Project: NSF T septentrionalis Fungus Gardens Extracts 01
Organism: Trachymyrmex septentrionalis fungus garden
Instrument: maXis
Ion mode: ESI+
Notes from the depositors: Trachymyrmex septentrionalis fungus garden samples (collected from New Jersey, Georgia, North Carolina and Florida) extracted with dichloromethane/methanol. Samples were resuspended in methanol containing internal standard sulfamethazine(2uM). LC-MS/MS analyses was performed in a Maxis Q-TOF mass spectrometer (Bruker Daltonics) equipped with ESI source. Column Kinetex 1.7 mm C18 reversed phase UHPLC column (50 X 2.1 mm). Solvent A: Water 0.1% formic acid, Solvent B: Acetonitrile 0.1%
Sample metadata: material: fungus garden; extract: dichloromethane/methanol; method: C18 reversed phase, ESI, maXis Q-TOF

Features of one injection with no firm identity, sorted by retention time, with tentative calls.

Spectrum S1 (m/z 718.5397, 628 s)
Large, over 40%	603.5340
Medium, 10 to 40%	716.5549 715.5508 658.4915 625.5015 604.5406 [C35H75NO4P+] 594.3796 577.5161 [C37H69O4+] 453.2199 345.1790 317.1843 308.1555 272.1315 241.1929
Small, up to 10%	716.7028 575.4955 575.2676 574.4712 563.5126 411.3558 324.2603 305.2774 302.0683 291.2191 277.1751 264.1239 [C14H18NO4+] 251.2379 [C17H31O+] 223.0700
Annotation: Best ion formula, uncertain: C39H77NO8P+. This scan alone may not settle the call. Confidence 0.83.

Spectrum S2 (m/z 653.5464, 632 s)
Large, over 40%	264.1229 [C14H18NO4+]
Medium, 10 to 40%	282.1346 [C14H20NO5+] 265.1266 236.1278 [C13H18NO3+] 192.1379 [C12H18NO+]
Small, up to 10%	544.3654 352.2940 283.1386 262.1063 [C14H16NO4+] 254.1393 237.1333 225.0743 220.0960 218.1182 [C13H16NO2+] 193.1402 190.1243
Annotation: Best ion formula, uncertain: C38H73N2O6+. This ion alone may not settle the call. Confidence 0.74.

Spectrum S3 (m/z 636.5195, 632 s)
Large, over 40%	264.1227 [C14H18NO4+]
Medium, 10 to 40%	634.5086 633.5179 616.6357 601.6033 521.3441 369.3238 366.2953 359.2736 351.3005 333.2908 282.1301 265.1266 236.1290 [C13H18NO3+] 223.1358 [C16H17N+•] 218.1183 [C13H16NO2+] 213.1678 192.1383 [C12H18NO+] 191.1055 [C12H15O2+] 190.1232 [C12H16NO+]
Small, up to 10%	550.2601 327.0825 322.2220 [C15H32NO6+] 319.2495 294.1685 [C16H24NO4+] 262.1103 237.1074 207.1023 [C12H15O3+]
Annotation: Best ion formula, uncertain: C38H70NO6+. Confidence 0.79.

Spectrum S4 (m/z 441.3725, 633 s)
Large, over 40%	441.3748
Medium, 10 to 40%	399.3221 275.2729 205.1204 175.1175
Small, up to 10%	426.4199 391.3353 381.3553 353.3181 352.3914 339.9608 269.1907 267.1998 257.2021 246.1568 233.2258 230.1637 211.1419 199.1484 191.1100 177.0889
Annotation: Best ion formula, uncertain: C30H49O2+.

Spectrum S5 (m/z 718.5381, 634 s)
Large, over 40%	603.5341
Medium, 10 to 40%	604.5377 577.5152 574.4936 [C33H69NO4P+] 279.2643
Small, up to 10%	718.5421 [C39H77NO8P+ precursor] 716.6273 716.5033 649.8079 613.4765 605.5426 593.3723 578.5201 573.5003 [C34H70O4P+] 530.3793 [C25H57NO8P+] 467.2457 445.3792 [C26H54O3P+] 434.2399 411.1827 359.1976 [C18H32O5P+] 335.1921 326.2736 283.1282 273.1956 262.1078 [C14H16NO4+] 251.2349 205.0216 193.1247
Annotation: Best ion formula, uncertain: C39H77NO8P+. Likely class: Glycerophospholipids. Confidence 0.82.

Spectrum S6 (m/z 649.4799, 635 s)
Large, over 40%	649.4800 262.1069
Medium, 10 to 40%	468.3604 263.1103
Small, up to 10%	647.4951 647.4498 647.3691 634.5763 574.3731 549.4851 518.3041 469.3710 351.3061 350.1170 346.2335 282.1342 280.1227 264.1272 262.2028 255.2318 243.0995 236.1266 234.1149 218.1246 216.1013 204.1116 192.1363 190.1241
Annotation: Best ion formula, uncertain: C37H70KO6+. This ion alone may not settle the call.

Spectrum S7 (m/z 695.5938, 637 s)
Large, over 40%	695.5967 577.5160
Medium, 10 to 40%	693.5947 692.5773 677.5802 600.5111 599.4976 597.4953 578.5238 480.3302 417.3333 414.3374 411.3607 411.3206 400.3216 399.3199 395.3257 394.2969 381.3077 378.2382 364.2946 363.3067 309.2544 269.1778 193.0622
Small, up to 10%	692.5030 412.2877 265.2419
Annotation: Best ion formula, uncertain: C46H79O4+. This scan alone may not settle the call.

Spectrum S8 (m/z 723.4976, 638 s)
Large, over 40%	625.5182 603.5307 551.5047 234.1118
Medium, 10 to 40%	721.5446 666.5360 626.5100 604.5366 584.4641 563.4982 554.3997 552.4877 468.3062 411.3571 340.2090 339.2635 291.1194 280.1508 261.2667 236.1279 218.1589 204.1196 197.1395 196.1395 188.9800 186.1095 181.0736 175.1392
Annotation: Best ion formula, uncertain: C41H72O8P+. This ion alone may not settle the call.

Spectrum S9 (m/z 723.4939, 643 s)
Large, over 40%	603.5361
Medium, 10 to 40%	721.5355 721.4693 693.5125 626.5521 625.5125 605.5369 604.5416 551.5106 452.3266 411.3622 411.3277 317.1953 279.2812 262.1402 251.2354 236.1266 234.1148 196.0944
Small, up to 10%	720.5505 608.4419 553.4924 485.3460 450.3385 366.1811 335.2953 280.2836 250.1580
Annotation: Best ion formula, uncertain: C39H73NaO8P+.

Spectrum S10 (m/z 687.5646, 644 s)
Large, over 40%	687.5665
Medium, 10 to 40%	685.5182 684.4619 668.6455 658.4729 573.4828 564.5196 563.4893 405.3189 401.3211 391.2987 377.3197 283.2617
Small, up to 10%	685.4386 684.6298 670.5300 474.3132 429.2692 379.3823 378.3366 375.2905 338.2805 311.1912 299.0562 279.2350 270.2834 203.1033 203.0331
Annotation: Best ion formula, uncertain: C40H76N2NaO5+. This ion alone may not settle the call.

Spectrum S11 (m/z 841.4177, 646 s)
Large, over 40%	619.2899 [C36H43O9+] 563.2257 [C32H35O9+]
Medium, 10 to 40%	837.5819 711.2764 [C41H43O11+] 621.2896 [C32H45O12+] 620.2881 565.2334 564.2948 [C30H44O10+•] 564.2285 416.1821 [C23H28O7+•] 311.1178 268.1253 [C21H16+•] 251.1218
Small, up to 10%	676.3373 675.3557 566.2337 416.9503 414.4173 305.1411 219.1747 [C15H23O+]
Annotation: Tentatively CC(C)(C)c1cc(CCC(=O)OCC(COC(=O)CCc2ccc(O)cc2)(COC(=O)CCc2ccc(O)cc2)COC(=O)CCc2ccc(O)cc2)cc(C(C)(C)C)c1O (C49H60O12, [M+H]+). Likely class: Carboxylic acids and derivatives. This scan alone may not settle the call. Confidence 0.57.
Structure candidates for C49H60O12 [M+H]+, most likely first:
  CC(C)(C)c1cc(CCC(=O)OCC(COC(=O)CCc2ccc(O)cc2)(COC(=O)CCc2ccc(O)cc2)COC(=O)CCc2ccc(O)cc2)cc(C(C)(C)C)c1O (57%)
  not listed (43%)

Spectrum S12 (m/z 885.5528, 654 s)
Large, over 40%	885.5538 [C55H73N4O6+ precursor] 867.5396 [C55H71N4O5+ (loss of H2O)] 593.2736 [C35H37N4O5+]
Medium, 10 to 40%	868.5381 595.2748 594.2736 592.2720 534.2585 [C30H36N3O6+] 533.2584
Small, up to 10%	883.6284 870.5374 869.5389 835.5364 [C51H71N4O6+ (loss of C4H2)] 808.5378 801.5981 751.6118 673.4195 631.5098 [C43H67O3+] 627.3219 [C41H43N2O4+] 610.4324 546.4130 [C33H56NO5+] 535.3417 517.2568 506.3136 497.3890 [C35H49N2+] 441.2389 422.2329 [C26H32NO4+] 405.2343
Annotation: Best ion formula, uncertain: C55H73N4O6+. Likely class: Tetrapyrroles and derivatives. This scan alone may not settle the call. Confidence 0.80.
Structure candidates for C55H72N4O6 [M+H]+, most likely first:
  Pheophytin-b, C=Cc1c(C)c2cc3nc(c4c5[nH]c(cc6nc(cc1[nH]2)C(C=O)=C6CC)c(C)c5C(=O)C4C(=O)OC)C(CCC(=O)OCC=C(C)CCCC(C)CCCC(C)CCCC(C)C)C3C (11%)
  C=CC1=C(C)c2cc3[nH]c(c4c5nc(cc6[nH]c(cc1n2)c(C=O)c6CC)C(C)=C5C(=O)C4C(=O)OC)C(CCC(=O)OCC=C(C)CCCC(C)CCCC(C)CCCC(C)C)C3C (4%)
  C=Cc1c(C=O)c2cc3nc(c4c5[nH]c(cc6nc(cc1[nH]2)C(C)=C6CC)c(C)c5C(=O)C4C(=O)OC)C(CCC(=O)OCC=C(C)CCCC(C)CCCC(C)CCCC(C)C)C3C (4%)
  C=Cc1c(C=O)c2cc3nc(c4c5[nH]c(cc6nc(cc1[nH]2)C(C)=C6CC)c(C)c5C(O)=C4C(=O)OC)C(CCC(=O)OCC=C(C)CCCC(C)CCCC(C)CCCC(C)C)C3C (3%)
  CCC1=C(C)c2cc3[nH]c(cc4nc(c5c6[nH]c(cc1n2)c(C)c6C(=O)C=5C(=O)OC)C(CCC(=O)OCC=C(C)CCCC(C)CCCC(C)CCCC(C)C)=C4C)c(C)c3=C(C)O (3%)
  not listed (75%)

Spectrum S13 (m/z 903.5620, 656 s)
Large, over 40%	591.2597 [C35H35N4O5+]
Medium, 10 to 40%	903.5616 [C55H75N4O7+ precursor] 885.5472 610.2740 609.2692 [C35H37N4O6+] 608.2622 [C37H38NO7+] 593.2726 [C35H37N4O5+] 592.2612
Small, up to 10%	901.6235 901.5415 890.5382 887.5535 886.5601 873.5837 868.5248 867.5267 620.3935 611.2878 [C35H39N4O6+] 590.2751 575.2773 563.4989 559.2213 [C35H31N2O5+] 558.2337 533.2476 531.2408 520.3301 459.2155 339.1220
Annotation: Likely formula C55H74N4O7 ([M+H]+, ion C55H75N4O7+). Confidence 0.83.

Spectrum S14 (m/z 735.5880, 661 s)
Large, over 40%	521.3975 391.2597 [C22H35N2O4+]
Medium, 10 to 40%	735.5889 [C43H79N2O7+ precursor] 651.5277 [C38H71N2O6+ (loss of C5H8O)] 623.4606 [C35H63N2O7+] 522.4032 409.2728 392.2653 279.1309
Small, up to 10%	733.4501 653.5396 652.5601 593.5380 591.5336 [C38H71O4+] 578.4525 540.4070 539.4068 [C30H55N2O6+] 497.2731 427.2894 410.2766 393.2701 381.2727 [C21H37N2O4+] 363.2629 [C21H35N2O3+] 329.2361 327.2336 258.2284 257.2249 [C19H29+] 233.1365
Annotation: Best ion formula, uncertain: C43H79N2O7+. Confidence 0.59.

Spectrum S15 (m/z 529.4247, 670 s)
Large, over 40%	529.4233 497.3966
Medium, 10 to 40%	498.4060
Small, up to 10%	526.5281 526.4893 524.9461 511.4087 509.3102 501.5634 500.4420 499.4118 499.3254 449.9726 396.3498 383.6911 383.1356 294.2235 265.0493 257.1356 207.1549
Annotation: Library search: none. Formula candidates: C34H57O4+, score 0.34.

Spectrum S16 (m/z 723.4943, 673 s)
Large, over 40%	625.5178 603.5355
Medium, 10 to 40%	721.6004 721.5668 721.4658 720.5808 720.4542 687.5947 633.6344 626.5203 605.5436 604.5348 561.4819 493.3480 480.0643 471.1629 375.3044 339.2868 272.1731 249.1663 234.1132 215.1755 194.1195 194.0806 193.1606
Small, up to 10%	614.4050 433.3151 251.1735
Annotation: Best ion formula, uncertain: C39H73NaO8P+.

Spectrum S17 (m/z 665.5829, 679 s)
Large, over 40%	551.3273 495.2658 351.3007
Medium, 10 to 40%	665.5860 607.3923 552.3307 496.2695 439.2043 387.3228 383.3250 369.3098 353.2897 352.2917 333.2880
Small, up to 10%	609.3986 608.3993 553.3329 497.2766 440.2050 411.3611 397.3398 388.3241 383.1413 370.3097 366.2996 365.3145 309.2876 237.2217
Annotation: Best ion formula, uncertain: C40H77N2O5+. This scan alone may not settle the call. Some main peaks are unassigned, so the spectrum may be mixed.

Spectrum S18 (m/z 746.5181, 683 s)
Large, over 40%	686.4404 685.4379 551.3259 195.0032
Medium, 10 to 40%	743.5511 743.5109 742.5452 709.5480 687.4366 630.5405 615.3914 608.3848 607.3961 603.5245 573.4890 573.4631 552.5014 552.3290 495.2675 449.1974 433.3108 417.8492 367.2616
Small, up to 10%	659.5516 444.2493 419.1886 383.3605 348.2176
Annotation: Best ion formula, uncertain: C43H72NO9+.

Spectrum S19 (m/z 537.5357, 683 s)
Large, over 40%	283.2807 282.2794 [C18H36NO+]
Medium, 10 to 40%	281.2953 [C18H37N2+]
Small, up to 10%	534.5141 476.4944 476.2328 457.8253 407.3315 337.1943 319.1814 300.3340 300.3067 299.3326 294.2773 285.0085 284.1237 282.0791 203.0180
Annotation: Tentatively N-[2-(hexadecanoylamino)ethyl]hexadecanamide, CCCCCCCCCCCCCCCC(=O)NCCNC(=O)CCCCCCCCCCCCCCC or a related isomer (C34H68N2O2, [M+H]+). Likely class: Fatty Acyls. This scan alone may not settle the call. Confidence 0.53.
Structure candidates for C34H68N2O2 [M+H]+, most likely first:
  N-[2-(hexadecanoylamino)ethyl]hexadecanamide, CCCCCCCCCCCCCCCC(=O)NCCNC(=O)CCCCCCCCCCCCCCC (53%)
  not listed (47%)
